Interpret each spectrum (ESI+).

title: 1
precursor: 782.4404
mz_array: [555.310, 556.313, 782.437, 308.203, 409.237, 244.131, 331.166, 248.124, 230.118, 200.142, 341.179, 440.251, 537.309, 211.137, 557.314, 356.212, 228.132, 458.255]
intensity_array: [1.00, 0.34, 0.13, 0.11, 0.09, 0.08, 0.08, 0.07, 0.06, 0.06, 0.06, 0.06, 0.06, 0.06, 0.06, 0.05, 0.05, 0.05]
ion: [null, null, "precursor", null, null, null, null, null, null, "C14H18N+", null, null, null, null, null, null, null, null]
[M+H]+ of C35H59N9O11; a weak lead is CCC(C)C(NC(=O)C(N)CC(N)=O)C(=O)N1CCCC1C(=O)N1CCCC1C(=O)NC(CC(C)C)C(=O)NC(C(=O)NC(CCC(N)=O)C(=O)O)C(C)O or something close to it. Likely class: Polypeptides. Confidence 0.52. tR 3.8 min.
Ranked candidates for C35H59N9O11 [M+H]+: CCC(C)C(NC(=O)C(N)CC(N)=O)C(=O)N1CCCC1C(=O)N1CCCC1C(=O)NC(CC(C)C)C(=O)NC(C(=O)NC(CCC(N)=O)C(=O)O)C(C)O 0.25; other 0.75

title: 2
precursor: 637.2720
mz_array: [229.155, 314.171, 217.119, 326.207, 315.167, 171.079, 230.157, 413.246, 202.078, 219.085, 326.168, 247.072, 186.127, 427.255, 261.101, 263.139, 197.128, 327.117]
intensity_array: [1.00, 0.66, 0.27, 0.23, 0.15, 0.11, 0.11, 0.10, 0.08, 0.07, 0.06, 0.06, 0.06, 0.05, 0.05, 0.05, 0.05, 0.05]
ion: ["C11H21N2O3+", null, "C9H17N2O4+", null, null, "C12H11O+", null, null, null, null, null, null, "C13H16N+", null, null, null, "C10H17N2O2+", null]
Tentative composition C26H45N4O12S+. Confidence 0.54. tR 3.8 min.

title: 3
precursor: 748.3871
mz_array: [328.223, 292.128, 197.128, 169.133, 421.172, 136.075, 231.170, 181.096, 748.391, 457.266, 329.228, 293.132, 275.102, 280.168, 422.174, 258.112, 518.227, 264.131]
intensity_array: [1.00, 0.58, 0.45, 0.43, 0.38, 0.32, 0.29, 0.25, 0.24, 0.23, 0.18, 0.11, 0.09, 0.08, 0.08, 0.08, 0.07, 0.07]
ion: [null, null, "C10H17N2O2+", "C9H17N2O+", null, "C8H10NO+", "C11H23N2O3+", "C9H13N2O2+", "precursor", null, null, null, null, "C19H22NO+", null, null, null, null]
[M+H]+ of C35H53N7O11; a weak lead is CC(C)CC(NC(=O)C(NC(=O)C1CCCN1C(=O)C(CCC(=O)O)NC(=O)C(CCC(N)=O)NC(=O)C(N)Cc1ccc(O)cc1)C(C)C)C(=O)O or something close to it. Likely class: Carboxylic acids and derivatives. Confidence 0.52. tR 3.8 min.
Ranked candidates for C35H53N7O11 [M+H]+: CC(C)CC(NC(=O)C(NC(=O)C1CCCN1C(=O)C(CCC(=O)O)NC(=O)C(CCC(N)=O)NC(=O)C(N)Cc1ccc(O)cc1)C(C)C)C(=O)O 0.52; other 0.48

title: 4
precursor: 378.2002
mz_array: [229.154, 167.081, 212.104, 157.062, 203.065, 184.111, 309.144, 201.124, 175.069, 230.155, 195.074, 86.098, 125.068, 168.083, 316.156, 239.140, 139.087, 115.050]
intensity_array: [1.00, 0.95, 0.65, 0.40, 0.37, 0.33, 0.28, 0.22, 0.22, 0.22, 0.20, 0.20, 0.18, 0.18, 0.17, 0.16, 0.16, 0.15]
Reads as magnesium adduct ion (MgC18H30N2O5+). Confidence 0.60. tR 3.8 min.

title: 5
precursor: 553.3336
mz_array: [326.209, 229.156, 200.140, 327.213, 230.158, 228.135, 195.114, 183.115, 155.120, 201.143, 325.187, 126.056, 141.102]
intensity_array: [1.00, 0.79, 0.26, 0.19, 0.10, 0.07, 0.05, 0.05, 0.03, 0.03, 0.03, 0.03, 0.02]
ion: ["C21H28NO2+", null, null, null, null, null, null, "C14H15+", null, null, null, null, null]
[M+H]+ of C26H44N6O7; a weak lead is CCC(C)C(NC(=O)C(N)CC(N)=O)C(=O)N1CCCC1C(=O)N1CCCC1C(=O)NC(CC(C)C)C(=O)O or something close to it. Likely class: Polypeptides. Confidence 0.52. tR 3.9 min.
Ranked candidates for C26H44N6O7 [M+H]+: CCC(C)C(NC(=O)C(N)CC(N)=O)C(=O)N1CCCC1C(=O)N1CCCC1C(=O)NC(CC(C)C)C(=O)O 0.30; CCC(C)C(NC(=O)C1CCCN1C(=O)C1CCCN1C(=O)C(NC(=O)C(N)CC(N)=O)C(C)CC)C(=O)O (in silico) 0.10; other 0.60

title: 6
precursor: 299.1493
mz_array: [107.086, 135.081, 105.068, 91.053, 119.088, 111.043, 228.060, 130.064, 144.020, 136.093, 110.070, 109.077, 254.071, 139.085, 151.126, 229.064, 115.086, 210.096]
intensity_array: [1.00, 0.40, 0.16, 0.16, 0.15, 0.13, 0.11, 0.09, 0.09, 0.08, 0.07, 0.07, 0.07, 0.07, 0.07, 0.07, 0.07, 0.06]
ion: ["C8H11+", "C9H11O+", "C8H9+", "C7H7+", null, "C6H7O2+", null, null, null, null, null, null, null, null, null, null, null, null]
C15H23O6+; most likely C15H22O6 as [M+H]+. No structure assigned. This scan alone may not settle the call. Confidence 0.75. tR 3.9 min.

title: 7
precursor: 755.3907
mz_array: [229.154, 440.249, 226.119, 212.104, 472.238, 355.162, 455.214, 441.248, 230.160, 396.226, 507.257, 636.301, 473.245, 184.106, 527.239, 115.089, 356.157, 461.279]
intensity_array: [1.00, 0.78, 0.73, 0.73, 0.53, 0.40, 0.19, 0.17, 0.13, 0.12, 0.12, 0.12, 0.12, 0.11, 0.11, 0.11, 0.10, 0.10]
ion: ["C11H21N2O3+", null, null, null, null, null, null, null, null, "C23H30N3O3+", null, null, null, null, null, null, null, null]
C33H55N8O12+; most likely C33H54N8O12 as [M+H]+. No structure assigned. Confidence 0.81. tR 3.9 min.

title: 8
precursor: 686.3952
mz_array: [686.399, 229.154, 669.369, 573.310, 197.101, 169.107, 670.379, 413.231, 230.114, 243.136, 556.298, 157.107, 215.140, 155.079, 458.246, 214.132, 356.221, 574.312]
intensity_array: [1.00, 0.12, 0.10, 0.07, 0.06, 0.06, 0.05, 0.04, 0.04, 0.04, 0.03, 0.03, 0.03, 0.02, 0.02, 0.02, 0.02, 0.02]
ion: ["precursor", "C11H21N2O3+", "C33H49N8O7+ (NH3 lost)", "C27H41N8O6+", null, "C7H13N4O+", null, null, null, null, null, "C6H13N4O+", null, null, null, "C13H16N3+", null, null]
[M+H]+ of C33H51N9O7; a weak lead is CCC(C)C(NC(=O)C1CCCN1C(=O)C(Cc1ccccc1)NC(=O)C1CCCN1C(=O)CNC(=O)C(N)CCCNC(=N)N)C(=O)O or something close to it. Likely class: Polypeptides. Confidence 0.62. tR 4.0 min.
Ranked candidates for C33H51N9O7 [M+H]+: CCC(C)C(NC(=O)C1CCCN1C(=O)C(Cc1ccccc1)NC(=O)C1CCCN1C(=O)CNC(=O)C(N)CCCNC(=N)N)C(=O)O 0.62; CC(C)CC(NC(=O)C1CCCN1C(=O)C(Cc1ccccc1)NC(=O)C1CCCN1C(=O)CNC(=O)C(N)CCCNC(=N)N)C(=O)O (in silico) 0.03; other 0.35

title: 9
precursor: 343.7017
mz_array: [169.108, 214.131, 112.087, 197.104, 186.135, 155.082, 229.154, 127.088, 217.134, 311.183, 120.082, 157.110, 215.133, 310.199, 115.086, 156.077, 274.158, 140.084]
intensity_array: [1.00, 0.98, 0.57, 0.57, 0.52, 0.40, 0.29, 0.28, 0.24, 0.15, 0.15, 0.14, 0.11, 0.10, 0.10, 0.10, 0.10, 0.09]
Fragments with one fitting formula: 115.086 C5H11N2O+. Formula: undetermined. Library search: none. tR 4.0 min.

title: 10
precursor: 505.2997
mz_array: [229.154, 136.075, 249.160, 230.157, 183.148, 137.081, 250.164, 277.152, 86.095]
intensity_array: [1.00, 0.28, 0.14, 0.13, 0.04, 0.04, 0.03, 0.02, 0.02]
ion: ["C11H21N2O3+", "C8H10NO+", "C14H21N2O2+", null, null, null, null, null, null]
[M+H]+ of C26H40N4O6; a weak lead is CCC(C)C(NC(=O)C1CCCN1C(=O)C(NC(=O)C(N)Cc1ccc(O)cc1)C(C)CC)C(=O)O or something close to it. Likely class: Polypeptides. Confidence 0.53. tR 4.0 min.
Ranked candidates for C26H40N4O6 [M+H]+: CCC(C)C(NC(=O)C1CCCN1C(=O)C(NC(=O)C(N)Cc1ccc(O)cc1)C(C)CC)C(=O)O 0.38; CCC(C)C(NC(=O)C1CCCN1C(=O)C(CC(C)C)NC(=O)C(N)Cc1ccc(O)cc1)C(=O)O (in silico) 0.03; CCC(C)C(NC(=O)C(N)Cc1ccc(O)cc1)C(=O)N1CCCC1C(=O)NC(CC(C)C)C(=O)O (in silico) 0.03; other 0.56

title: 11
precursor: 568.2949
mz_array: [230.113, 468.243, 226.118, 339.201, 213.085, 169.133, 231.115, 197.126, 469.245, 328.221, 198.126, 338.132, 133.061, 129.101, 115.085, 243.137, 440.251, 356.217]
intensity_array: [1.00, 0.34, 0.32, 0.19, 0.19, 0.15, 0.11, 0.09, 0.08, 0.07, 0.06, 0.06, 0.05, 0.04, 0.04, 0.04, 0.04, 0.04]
ion: ["C9H16N3O4+", "C21H34N5O7+", "C10H16N3O3+", null, "C9H13N2O4+", "C9H17N2O+", null, null, null, "C16H30N3O4+", "C14H16N+", "C15H20N3O6+", "C4H9N2O3+", "C6H13N2O+", null, null, null, null]
C26H42N5O9+; most likely C26H41N5O9 as [M+H]+. No structure assigned. Likely class: Polypeptides. This scan alone may not settle the call. Confidence 0.91. tR 4.0 min.
Ranked candidates for C26H41N5O9 [M+H]+: CC(C)CC(NC(=O)C(NC(=O)C1CCCN1C(=O)C(CCC(=O)O)NC(=O)C1CCC(=O)N1)C(C)C)C(=O)O (in silico) 0.07; CCC(C)C(NC(=O)C(NC(=O)C1CCCN1C(=O)C(CCC(=O)O)NC(=O)C1CCC(=O)N1)C(C)C)C(=O)O (in silico) 0.03; other 0.90

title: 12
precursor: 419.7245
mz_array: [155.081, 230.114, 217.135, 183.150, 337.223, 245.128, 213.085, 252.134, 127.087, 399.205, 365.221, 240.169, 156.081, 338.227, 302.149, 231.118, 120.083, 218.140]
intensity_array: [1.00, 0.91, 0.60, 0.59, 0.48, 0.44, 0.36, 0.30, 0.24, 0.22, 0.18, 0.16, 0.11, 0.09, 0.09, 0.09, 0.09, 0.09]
Fragments with one fitting formula: 156.081 C11H10N+, 127.087 C6H11N2O+. Formula: undetermined. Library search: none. tR 4.0 min.

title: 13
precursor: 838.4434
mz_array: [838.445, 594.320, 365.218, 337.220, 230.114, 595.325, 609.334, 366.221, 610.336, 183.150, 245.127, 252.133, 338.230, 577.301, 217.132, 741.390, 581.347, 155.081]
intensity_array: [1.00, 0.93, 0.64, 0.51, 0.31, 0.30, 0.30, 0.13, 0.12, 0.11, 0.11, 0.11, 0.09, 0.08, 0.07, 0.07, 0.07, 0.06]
ion: ["precursor", null, null, null, null, null, null, null, null, "C10H19N2O+", "C14H17N2O2+", "C12H18N3O3+", null, null, "C13H17N2O+", "C36H53N8O9+ (C5H7NO lost)", null, "C7H11N2O2+"]
[M+H]+ of C41H59N9O10; a weak lead is CCC(C)C(NC(=O)C1CCCN1C(=O)CNC(=O)C1CCCN1C(=O)C(Cc1ccccc1)NC(=O)C1CCCN1)C(=O)N1CCCC1C(=O)NC(CC(N)=O)C(=O)O or something close to it. Likely class: Peptidomimetics. Confidence 0.52. tR 4.1 min.
Ranked candidates for C41H59N9O10 [M+H]+: CCC(C)C(NC(=O)C1CCCN1C(=O)CNC(=O)C1CCCN1C(=O)C(Cc1ccccc1)NC(=O)C1CCCN1)C(=O)N1CCCC1C(=O)NC(CC(N)=O)C(=O)O 0.52; CC(C)CC(NC(=O)C1CCCN1C(=O)CNC(=O)C1CCCN1C(=O)C(Cc1ccccc1)NC(=O)C1CCCN1)C(=O)N1CCCC1C(=O)NC(CC(N)=O)C(=O)O (in silico) 0.05; other 0.43

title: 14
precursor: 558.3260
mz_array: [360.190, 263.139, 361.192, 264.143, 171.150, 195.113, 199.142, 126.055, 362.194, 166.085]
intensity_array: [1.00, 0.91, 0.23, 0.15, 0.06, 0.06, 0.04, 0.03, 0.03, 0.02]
ion: ["C19H26N3O4+", "C14H19N2O3+", null, null, "C9H19N2O+", "C10H15N2O2+", "C10H19N2O2+", null, null, null]
[M+H]+ of C29H43N5O6; probably CC(C)C(N)C(=O)NC(C(=O)N1CCCC1C(=O)N1CCCC1C(=O)NC(Cc1ccccc1)C(=O)O)C(C)C or a near isomer. Likely class: Polypeptides. Confidence 0.78. tR 4.1 min.
Ranked candidates for C29H43N5O6 [M+H]+: CC(C)C(N)C(=O)NC(C(=O)N1CCCC1C(=O)N1CCCC1C(=O)NC(Cc1ccccc1)C(=O)O)C(C)C 0.78; other 0.22

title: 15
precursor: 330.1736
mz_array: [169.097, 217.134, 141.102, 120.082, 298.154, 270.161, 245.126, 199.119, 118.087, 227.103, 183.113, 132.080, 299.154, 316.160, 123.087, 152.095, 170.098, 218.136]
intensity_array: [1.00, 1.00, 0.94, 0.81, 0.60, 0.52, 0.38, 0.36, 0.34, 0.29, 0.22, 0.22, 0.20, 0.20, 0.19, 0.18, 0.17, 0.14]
Fragments with one fitting formula: 118.087 C5H12NO2+. Formula: undetermined. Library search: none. tR 4.1 min.

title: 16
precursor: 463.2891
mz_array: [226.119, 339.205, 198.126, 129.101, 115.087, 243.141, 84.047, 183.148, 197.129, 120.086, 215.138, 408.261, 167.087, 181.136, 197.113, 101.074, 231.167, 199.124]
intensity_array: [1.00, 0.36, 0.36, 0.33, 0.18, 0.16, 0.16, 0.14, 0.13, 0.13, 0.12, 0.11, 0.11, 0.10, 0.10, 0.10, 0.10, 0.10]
Fragments with one fitting formula: 115.087 C5H11N2O+. Formula: undetermined. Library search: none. tR 4.2 min.

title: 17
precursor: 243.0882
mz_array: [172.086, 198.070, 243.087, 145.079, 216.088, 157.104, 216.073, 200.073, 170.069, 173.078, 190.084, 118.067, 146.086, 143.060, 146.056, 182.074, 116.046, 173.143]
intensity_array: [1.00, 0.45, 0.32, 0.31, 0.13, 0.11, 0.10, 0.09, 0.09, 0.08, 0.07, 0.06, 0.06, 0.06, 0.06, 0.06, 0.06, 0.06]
Tentatively lumichrome, Cc1cc2nc3[nH]c(=O)[nH]c(=O)c3nc2cc1C (C12H10N4O2, [M+H]+). tR 4.2 min.

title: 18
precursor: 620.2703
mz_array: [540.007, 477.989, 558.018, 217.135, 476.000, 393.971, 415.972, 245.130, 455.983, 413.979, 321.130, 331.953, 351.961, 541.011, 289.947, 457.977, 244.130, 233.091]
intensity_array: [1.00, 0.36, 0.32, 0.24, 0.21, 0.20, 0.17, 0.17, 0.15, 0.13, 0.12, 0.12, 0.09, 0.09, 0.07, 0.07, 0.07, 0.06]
C29H42N5O8S+; most likely C29H41N5O8S as [M+H]+. No structure assigned. Much of the strong signal is not assigned to this ion. tR 4.2 min.

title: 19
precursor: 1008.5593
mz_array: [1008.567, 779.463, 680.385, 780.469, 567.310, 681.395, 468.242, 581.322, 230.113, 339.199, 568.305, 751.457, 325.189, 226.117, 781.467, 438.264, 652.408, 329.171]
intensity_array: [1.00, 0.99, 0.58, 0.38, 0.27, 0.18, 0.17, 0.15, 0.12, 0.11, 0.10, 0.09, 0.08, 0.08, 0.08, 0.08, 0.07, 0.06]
ion: ["precursor", null, null, null, null, null, null, null, null, null, null, null, null, "C10H16N3O3+", null, null, null, null]
[M+H]+ of C46H77N11O14; a weak lead is CCC(C)C(NC(=O)C(CCC(=O)O)NC(=O)C(CC(C)C)NC(=O)C(CCC(N)=O)NC(=O)C1CCCN1C(=O)C(N)C(C)C)C(=O)NC(C(=O)N1CCCC1C(=O)NC(CC(N)=O)C(=O)O)C(C)C or something close to it. Confidence 0.61. tR 4.2 min.
Ranked candidates for C46H77N11O14 [M+H]+: CCC(C)C(NC(=O)C(CCC(=O)O)NC(=O)C(CC(C)C)NC(=O)C(CCC(N)=O)NC(=O)C1CCCN1C(=O)C(N)C(C)C)C(=O)NC(C(=O)N1CCCC1C(=O)NC(CC(N)=O)C(=O)O)C(C)C 0.61; other 0.39

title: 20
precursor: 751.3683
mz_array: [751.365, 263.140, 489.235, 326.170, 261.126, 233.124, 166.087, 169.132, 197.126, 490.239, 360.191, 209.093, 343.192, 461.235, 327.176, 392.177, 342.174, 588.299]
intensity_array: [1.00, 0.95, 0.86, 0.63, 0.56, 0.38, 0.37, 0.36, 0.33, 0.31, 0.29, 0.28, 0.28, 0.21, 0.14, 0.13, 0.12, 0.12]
ion: ["precursor", null, null, "C15H24N3O5+", "C19H17O+", "C8H17N4O4+", null, "C9H17N2O+", null, null, null, null, null, null, null, null, null, null]
[M+H]+ of C38H50N6O10; probably CC(C)C(NC(=O)C1CCCN1C(=O)C(N)Cc1ccc(O)cc1)C(=O)NC(CCC(=O)O)C(=O)N1CCCC1C(=O)NC(Cc1ccccc1)C(=O)O or a near isomer. Likely class: Carboxylic acids and derivatives. Confidence 0.76. tR 4.3 min.
Ranked candidates for C38H50N6O10 [M+H]+: CC(C)C(NC(=O)C1CCCN1C(=O)C(N)Cc1ccc(O)cc1)C(=O)NC(CCC(=O)O)C(=O)N1CCCC1C(=O)NC(Cc1ccccc1)C(=O)O 0.76; other 0.24

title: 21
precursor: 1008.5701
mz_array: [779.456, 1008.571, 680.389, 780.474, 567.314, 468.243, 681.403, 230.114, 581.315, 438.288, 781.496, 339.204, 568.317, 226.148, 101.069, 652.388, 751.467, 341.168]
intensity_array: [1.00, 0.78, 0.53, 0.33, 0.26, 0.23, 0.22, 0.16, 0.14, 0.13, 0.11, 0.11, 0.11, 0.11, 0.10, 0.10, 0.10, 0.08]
[M+H]+ of C46H77N11O14; a weak lead is CCC(C)C(NC(=O)C(CCC(=O)O)NC(=O)C(CC(C)C)NC(=O)C(CCC(N)=O)NC(=O)C1CCCN1C(=O)C(N)C(C)C)C(=O)NC(C(=O)N1CCCC1C(=O)NC(CC(N)=O)C(=O)O)C(C)C or something close to it. This scan alone may not settle the call. Confidence 0.58. tR 4.3 min.
Ranked candidates for C46H77N11O14 [M+H]+: CCC(C)C(NC(=O)C(CCC(=O)O)NC(=O)C(CC(C)C)NC(=O)C(CCC(N)=O)NC(=O)C1CCCN1C(=O)C(N)C(C)C)C(=O)NC(C(=O)N1CCCC1C(=O)NC(CC(N)=O)C(=O)O)C(C)C 0.58; other 0.42

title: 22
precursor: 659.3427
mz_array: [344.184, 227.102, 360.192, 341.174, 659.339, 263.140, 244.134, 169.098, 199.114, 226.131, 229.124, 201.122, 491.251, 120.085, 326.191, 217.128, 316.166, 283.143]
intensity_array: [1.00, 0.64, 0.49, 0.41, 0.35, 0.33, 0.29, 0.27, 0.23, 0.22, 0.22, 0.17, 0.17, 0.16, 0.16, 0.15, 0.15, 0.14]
ion: [null, null, null, null, "precursor", null, "C15H18NO2+", null, null, null, null, "C9H17N2O3+", null, null, null, "C8H17N4O3+", null, "C17H19N2O2+"]
C32H47N6O9+; most likely C32H46N6O9 as [M+H]+. No structure assigned. This scan alone may not settle the call. Confidence 0.81. tR 4.3 min.
Ranked candidates for C32H46N6O9 [M+H]+: CC(N)C(=O)N1CCCC1C(=O)NC(Cc1ccccc1)C(=O)N1CCCC1C(=O)NC(CCC(=O)O)C(=O)NC(C(=O)O)C(C)C (in silico) 0.17; other 0.83

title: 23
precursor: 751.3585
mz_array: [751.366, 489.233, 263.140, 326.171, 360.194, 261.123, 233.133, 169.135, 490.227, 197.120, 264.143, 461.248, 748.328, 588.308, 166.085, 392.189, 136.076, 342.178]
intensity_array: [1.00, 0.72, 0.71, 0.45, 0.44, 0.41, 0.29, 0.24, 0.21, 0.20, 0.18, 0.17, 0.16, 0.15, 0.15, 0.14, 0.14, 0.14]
ion: ["precursor", null, null, null, null, "C14H17N2O3+", null, null, null, null, null, null, null, null, "C9H12NO2+", null, "C8H10NO+", null]
[M+H]+ of C38H50N6O10; probably CC(C)C(NC(=O)C1CCCN1C(=O)C(N)Cc1ccc(O)cc1)C(=O)NC(CCC(=O)O)C(=O)N1CCCC1C(=O)NC(Cc1ccccc1)C(=O)O or a near isomer. Likely class: Carboxylic acids and derivatives. This scan alone may not settle the call. Confidence 0.72. tR 4.3 min.
Ranked candidates for C38H50N6O10 [M+H]+: CC(C)C(NC(=O)C1CCCN1C(=O)C(N)Cc1ccc(O)cc1)C(=O)NC(CCC(=O)O)C(=O)N1CCCC1C(=O)NC(Cc1ccccc1)C(=O)O 0.72; other 0.28

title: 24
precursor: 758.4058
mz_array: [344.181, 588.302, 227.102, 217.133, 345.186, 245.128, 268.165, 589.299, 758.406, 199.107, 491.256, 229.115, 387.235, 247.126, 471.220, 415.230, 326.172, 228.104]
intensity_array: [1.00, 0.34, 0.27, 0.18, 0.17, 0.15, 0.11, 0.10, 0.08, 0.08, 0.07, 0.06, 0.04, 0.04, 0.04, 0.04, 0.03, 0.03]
ion: [null, null, null, "C13H17N2O+", null, "C14H17N2O2+", "C13H22N3O3+", null, "precursor", "C9H15N2O3+", null, "C5H17N4O6+", null, null, null, null, null, null]
C37H56N7O10+; most likely C37H55N7O10 as [M+H]+. No structure assigned. Likely class: Carboxylic acids and derivatives. Confidence 0.88. tR 4.3 min.
Ranked candidates for C37H55N7O10 [M+H]+: CC(NC(=O)C(N)C(C)C)C(=O)N1CCCC1C(=O)NC(Cc1ccccc1)C(=O)N1CCCC1C(=O)NC(CCC(=O)O)C(=O)NC(C(=O)O)C(C)C (in silico) 0.22; other 0.78

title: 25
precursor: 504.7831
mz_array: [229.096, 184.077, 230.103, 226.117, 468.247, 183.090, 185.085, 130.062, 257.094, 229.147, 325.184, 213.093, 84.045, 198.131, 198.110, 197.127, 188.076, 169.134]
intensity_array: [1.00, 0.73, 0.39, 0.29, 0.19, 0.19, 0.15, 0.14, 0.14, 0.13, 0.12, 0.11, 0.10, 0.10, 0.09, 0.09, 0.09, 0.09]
Fragments with one fitting formula: 169.134 C9H17N2O+, 84.045 C4H6NO+. Formula: undetermined. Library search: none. tR 4.3 min.

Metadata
Organism or sample type: Staphylococcus aureus
MS platform: impact
Study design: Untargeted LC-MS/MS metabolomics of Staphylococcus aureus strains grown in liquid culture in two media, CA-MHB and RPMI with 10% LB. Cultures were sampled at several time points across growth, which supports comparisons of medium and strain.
Strain: D712
Time: 3.75 h
Medium: RPMI + 10% LB
Method: positive polarity, MS2
Project: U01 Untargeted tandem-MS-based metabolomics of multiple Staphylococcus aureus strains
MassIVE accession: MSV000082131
